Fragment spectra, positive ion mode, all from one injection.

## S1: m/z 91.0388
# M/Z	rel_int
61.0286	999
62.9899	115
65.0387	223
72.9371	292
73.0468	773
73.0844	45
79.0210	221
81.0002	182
C3H7O3+; most likely C3H6O3 as [M+H]+. No structure assigned. RT 97 s.

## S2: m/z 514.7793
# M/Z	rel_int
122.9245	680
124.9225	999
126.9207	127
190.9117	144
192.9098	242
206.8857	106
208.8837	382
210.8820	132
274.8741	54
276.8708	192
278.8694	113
Reads as inorganic or metal-containing ion. Estimated probability 0.80. RT 88 s.

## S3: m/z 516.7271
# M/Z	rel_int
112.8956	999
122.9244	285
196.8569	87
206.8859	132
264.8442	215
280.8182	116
Reads as inorganic or metal-containing ion. Estimated probability 0.80. RT 88 s.

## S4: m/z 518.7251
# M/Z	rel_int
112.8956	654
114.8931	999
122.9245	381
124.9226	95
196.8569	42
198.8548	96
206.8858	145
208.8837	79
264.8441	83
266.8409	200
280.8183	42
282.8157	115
Reads as inorganic or metal-containing ion. Estimated probability 0.80. RT 89 s.

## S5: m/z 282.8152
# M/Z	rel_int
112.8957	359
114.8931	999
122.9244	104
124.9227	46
Reads as inorganic or metal-containing ion. Estimated probability 0.80. RT 88 s.

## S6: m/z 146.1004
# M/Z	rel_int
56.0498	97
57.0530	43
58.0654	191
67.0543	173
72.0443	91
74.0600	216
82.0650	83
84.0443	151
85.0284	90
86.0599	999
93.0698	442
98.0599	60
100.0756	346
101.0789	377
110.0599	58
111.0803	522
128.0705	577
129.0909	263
Tentative composition C6H13N2O2+. The selected precursor is its M+1 isotope peak. Estimated probability 0.72. RT 95 s.

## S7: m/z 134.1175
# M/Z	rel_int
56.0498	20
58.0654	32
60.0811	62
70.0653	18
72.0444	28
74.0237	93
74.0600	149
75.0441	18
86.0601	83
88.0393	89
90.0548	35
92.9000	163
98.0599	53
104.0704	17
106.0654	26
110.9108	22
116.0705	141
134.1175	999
Composition C6H16NO2+; not identified further. RT 94 s.

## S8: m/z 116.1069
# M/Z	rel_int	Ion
56.0498	28	C3H6N+ loss of C3H8O
57.0576	47
58.0654	16	C3H8N+ loss of C3H6O
70.0652	171	C4H8N+ loss of C2H6O
71.0729	44
72.0808	208	C4H10N+ loss of C2H4O
74.0600	310	C3H8NO+ loss of C3H6
88.0756	22	C4H10NO+ loss of C2H4
98.0600	390
116.1069	999	C6H14NO+ (precursor)
Composition C6H14NO+; not identified further. Estimated probability 1.00. RT 98 s.

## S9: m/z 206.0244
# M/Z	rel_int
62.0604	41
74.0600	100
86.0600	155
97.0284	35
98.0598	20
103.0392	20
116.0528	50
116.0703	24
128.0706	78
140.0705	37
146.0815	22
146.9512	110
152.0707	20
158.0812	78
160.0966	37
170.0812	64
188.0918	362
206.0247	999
Losses from the precursor: C3H9N to 146.9512. Low-mass fragments fit 103.0392 C4H7O3+, 86.0600 C4H8NO+, 74.0600 C3H8NO+. No formula scored well. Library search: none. RT 94 s.

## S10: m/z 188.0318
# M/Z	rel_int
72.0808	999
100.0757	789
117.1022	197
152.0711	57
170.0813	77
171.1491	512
C5H11KNO4+; most likely C5H11NO4 as [M+K]+. No structure assigned. Another ion of the same compound would help confirm this. Estimated probability 0.76. RT 89 s.

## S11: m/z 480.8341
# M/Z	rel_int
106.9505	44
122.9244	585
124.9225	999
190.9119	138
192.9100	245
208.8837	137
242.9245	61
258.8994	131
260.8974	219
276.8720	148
Reads as inorganic or metal-containing ion. Estimated probability 0.80. RT 87 s.

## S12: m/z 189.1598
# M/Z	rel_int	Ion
60.0810	297	C3H10N+ loss of C6H11NO2
72.0808	324	C4H10N+ loss of C5H11NO2
73.0841	148
84.0808	262	C5H10N+ loss of C4H11NO2
94.9295	43
100.0756	202	C5H10NO+ loss of C4H11NO
101.0792	161
112.8957	130
114.8930	117
117.1023	55	C5H13N2O+ loss of C4H8O
118.1063	32
130.0863	668	C6H12NO2+ loss of C3H9N
141.0654	30
152.9974	35
154.0851	31
160.0961	54
172.1527	220
189.1597	999	C9H21N2O2+ (precursor)
Composition C9H21N2O2+; not identified further. A better scan would help confirm this. Estimated probability 0.98. RT 90 s.

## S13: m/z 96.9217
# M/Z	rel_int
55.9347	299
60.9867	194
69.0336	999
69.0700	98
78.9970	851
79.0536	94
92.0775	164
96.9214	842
No formula scored well. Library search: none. RT 90 s.

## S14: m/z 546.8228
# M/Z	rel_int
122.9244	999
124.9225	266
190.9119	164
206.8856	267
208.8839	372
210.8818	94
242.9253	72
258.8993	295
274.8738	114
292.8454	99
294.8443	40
Reads as inorganic or metal-containing ion. Estimated probability 0.80. RT 86 s.

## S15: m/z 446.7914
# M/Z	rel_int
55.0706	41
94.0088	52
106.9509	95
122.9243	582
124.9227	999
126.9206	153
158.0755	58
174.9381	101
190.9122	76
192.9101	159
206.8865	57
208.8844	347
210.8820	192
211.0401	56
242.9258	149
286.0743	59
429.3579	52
Reads as inorganic or metal-containing ion. Estimated probability 0.80. RT 87 s.

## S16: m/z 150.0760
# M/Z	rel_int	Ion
60.0446	89	C2H6NO+ loss of C3H6O3
62.9820	114
72.0444	789	C3H6NO+ loss of C2H6O3
85.0284	89	C4H5O2+ loss of CH7NO2
86.0599	111	C4H8NO+ loss of CH2O2 + H2O
88.0757	143	C4H10NO+ loss of CH2O3
90.0549	102	C3H8NO2+ loss of C2H4O2
90.9032	842
104.0703	150	C4H10NO2+ loss of CH2O2
108.9137	130
114.0552	164	C5H8NO2+ loss of 2 H2O
120.0033	170
122.0190	133
126.9244	87
131.9296	443
132.0654	999	C5H10NO3+ loss of H2O
132.1021	219
150.0761	556	C5H12NO4+ (precursor)
C5H12NO4+; most likely C5H11NO4 as [M+H]+. No structure assigned. Estimated probability 0.82. RT 90 s.

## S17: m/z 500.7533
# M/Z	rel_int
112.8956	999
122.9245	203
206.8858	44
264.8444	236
Reads as inorganic or metal-containing ion. Estimated probability 0.80. RT 88 s.

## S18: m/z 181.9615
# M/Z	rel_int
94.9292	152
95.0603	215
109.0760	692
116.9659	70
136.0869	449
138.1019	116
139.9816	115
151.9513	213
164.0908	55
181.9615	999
Losses from the precursor: CH2O to 151.9513. No formula scored well. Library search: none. RT 89 s.

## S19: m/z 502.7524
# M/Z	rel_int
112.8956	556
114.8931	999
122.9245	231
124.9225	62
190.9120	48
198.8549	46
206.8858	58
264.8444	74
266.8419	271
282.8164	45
Reads as inorganic or metal-containing ion. Estimated probability 0.80. RT 89 s.

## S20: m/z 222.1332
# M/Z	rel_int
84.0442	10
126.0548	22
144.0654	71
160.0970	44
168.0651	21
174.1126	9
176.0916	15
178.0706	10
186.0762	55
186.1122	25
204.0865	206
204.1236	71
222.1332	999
Tentative composition C9H20NO5+. The call may need more than this one scan. RT 95 s.

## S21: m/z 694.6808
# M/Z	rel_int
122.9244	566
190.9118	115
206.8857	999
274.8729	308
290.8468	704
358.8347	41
Reads as inorganic or metal-containing ion. Estimated probability 0.80. RT 87 s.

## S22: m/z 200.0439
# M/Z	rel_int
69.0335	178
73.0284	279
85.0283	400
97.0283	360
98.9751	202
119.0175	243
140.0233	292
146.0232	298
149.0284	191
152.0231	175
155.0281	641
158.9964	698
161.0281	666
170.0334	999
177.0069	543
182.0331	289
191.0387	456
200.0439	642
Losses from the precursor: H2O to 182.0331, CH2O to 170.0334, C2H4O2 to 140.0233. Low-mass fragments fit 97.0283 C5H5O2+, 69.0335 C4H5O+. No formula scored well. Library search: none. RT 96 s.

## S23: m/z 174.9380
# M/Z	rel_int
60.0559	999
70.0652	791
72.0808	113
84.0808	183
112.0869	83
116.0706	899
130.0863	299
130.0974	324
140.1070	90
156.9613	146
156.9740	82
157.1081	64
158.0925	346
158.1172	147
No formula scored well. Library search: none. RT 90 s.

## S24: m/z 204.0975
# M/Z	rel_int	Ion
84.0443	52	C4H6NO+ loss of C3H8N2O3
114.0661	999	C4H8N3O+ loss of C3H6O3
126.0549	92	C6H8NO2+ loss of CH6N2O2
144.0655	116	C6H10NO3+ loss of CH4N2O
158.0811	107
186.0743	100
204.0990	311	C7H14N3O4+ (precursor)
C7H14N3O4+; most likely C7H13N3O4 as [M+H]+. No structure assigned. Likely class: Carboxylic acids and derivatives. Estimated probability 0.79. RT 94 s.

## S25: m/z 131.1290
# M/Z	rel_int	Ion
60.0559	414
72.0808	999	C4H10N+ loss of CH5N3
86.0964	87
97.0760	52
114.1025	357	C5H12N3+ loss of NH3
131.1291	217	C5H15N4+ (precursor)
[M+H]+ of C5H14N4; probably Agmatine, N=C(N)NCCCCN or a near isomer. Estimated probability 0.87. RT 89 s.
Possible structures for C5H14N4 [M+H]+ (probability): Agmatine, N=C(N)NCCCCN (0.47) | none of these (0.53)

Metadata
Species: Homo sapiens
Sample metadata: extract: lyophilized; material: stool; method: LC-MS/MS positive, data-dependent MS2 setting IE1; treatment: omnivore diet
Dataset: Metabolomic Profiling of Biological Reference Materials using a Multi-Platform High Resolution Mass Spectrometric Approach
Tags: Metabolomics, Biofluid
